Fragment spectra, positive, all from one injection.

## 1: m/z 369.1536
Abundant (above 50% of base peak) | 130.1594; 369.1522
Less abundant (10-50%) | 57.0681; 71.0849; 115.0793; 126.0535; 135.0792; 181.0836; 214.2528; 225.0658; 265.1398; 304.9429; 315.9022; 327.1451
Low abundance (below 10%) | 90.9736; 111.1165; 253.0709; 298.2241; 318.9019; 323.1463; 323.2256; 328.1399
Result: Ion formula probably C16H26NaO8+. Observed at 14.1 min.

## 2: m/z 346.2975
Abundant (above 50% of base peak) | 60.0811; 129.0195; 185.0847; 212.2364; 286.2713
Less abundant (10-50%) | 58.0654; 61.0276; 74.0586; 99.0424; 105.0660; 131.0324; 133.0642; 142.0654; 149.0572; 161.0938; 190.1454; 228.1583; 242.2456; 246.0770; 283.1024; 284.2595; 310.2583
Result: No confident match or formula. Observed at 14.1 min.

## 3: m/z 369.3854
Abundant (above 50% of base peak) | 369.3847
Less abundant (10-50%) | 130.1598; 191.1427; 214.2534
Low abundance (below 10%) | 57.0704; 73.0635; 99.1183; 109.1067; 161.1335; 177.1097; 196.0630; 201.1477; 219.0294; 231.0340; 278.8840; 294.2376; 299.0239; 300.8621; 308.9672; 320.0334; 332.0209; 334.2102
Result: Ion formula probably C23H49N2O+. Observed at 14.2 min.

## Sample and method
Species: Mus musculus
MS platform: 6545 Q-TOF LC/MS
Study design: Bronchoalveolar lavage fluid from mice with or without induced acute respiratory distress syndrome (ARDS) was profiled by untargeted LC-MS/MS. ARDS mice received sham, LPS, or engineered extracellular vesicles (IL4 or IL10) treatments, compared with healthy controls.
Extract: chloroform-methanol-water (1:3:1)
Latitude and longitude as deposited: 40.00 N, 83.02 W
Treatment: ARDS, sham treatment
Health: ARDS
Material: bronchoalveolar lavage fluid
Study: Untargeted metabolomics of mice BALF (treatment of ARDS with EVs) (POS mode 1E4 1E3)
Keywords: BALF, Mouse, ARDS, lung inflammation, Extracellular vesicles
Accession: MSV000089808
